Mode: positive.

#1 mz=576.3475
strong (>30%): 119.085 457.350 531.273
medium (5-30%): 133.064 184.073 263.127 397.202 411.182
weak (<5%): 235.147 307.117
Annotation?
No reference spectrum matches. Ranked ion formulas (unconfirmed): C32H51NO6P+, score 0.10. Fragments with one fitting formula: 119.085 C9H11+. RT = 157 s

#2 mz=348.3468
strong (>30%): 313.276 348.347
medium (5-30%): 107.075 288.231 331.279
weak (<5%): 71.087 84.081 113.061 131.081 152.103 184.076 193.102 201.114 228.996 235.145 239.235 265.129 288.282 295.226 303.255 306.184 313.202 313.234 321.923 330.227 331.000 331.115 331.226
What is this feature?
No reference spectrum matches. Formula: undetermined. Fragments with one fitting formula: 131.081 C5H11N2O2+, 84.081 C5H10N+. RT = 173 s

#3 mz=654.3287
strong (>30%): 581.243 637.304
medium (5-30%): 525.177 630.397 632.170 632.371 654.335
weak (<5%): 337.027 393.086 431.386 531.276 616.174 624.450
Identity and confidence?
[M+NH4]+ of C33H50O8P2; best candidate, uncertain: CC(C)(C)c1ccc(OP2(=O)OCC3(CO2)COP(=O)(Oc2ccc(C(C)(C)C)cc2C(C)(C)C)OC3)c(C(C)(C)C)c1. This scan alone may not settle the call. (p = 0.58). RT = 187 s.
Candidates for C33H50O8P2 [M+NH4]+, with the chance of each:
CC(C)(C)c1ccc(OP2(=O)OCC3(CO2)COP(=O)(Oc2ccc(C(C)(C)C)cc2C(C)(C)C)OC3)c(C(C)(C)C)c1 (0.58)
other (0.42)

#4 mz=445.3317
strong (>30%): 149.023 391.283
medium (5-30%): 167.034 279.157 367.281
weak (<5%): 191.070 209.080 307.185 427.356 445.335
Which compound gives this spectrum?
Tentative composition C28H45O4+. (p = 0.55). RT = 199 s

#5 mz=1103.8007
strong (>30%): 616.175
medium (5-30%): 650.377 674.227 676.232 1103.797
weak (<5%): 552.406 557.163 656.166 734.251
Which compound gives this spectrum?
Tentative composition C56H117N2O14P2+. Another ion of the same compound would help confirm this. Much of the strong signal is not assigned to this ion. RT = 205 s

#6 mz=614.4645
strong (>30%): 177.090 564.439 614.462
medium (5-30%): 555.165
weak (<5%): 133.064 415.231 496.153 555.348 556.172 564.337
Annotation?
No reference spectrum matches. Ranked ion formulas (unconfirmed): C34H64NO8+, score 0.21. RT = 238 s

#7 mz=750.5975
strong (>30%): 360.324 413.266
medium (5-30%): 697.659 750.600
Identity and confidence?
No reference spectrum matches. Ranked ion formulas (unconfirmed): C41H85NO8P+, score 0.26. RT = 274 s

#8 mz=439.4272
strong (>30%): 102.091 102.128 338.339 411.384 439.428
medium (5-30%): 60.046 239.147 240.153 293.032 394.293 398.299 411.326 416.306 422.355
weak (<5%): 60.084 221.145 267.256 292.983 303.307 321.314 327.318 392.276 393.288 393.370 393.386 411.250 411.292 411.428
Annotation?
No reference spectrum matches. Formula: undetermined. Fragments with one fitting formula: 102.128 C6H16N+, 60.046 C2H6NO+. RT = 276 s

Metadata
Source: Mus musculus
Study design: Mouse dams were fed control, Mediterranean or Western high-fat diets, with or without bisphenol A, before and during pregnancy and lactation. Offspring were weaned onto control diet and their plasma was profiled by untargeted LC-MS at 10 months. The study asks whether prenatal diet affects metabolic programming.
Treatment: maternal Western high-fat diet, no BPA
Time: 10 months
Material: plasma
Dataset: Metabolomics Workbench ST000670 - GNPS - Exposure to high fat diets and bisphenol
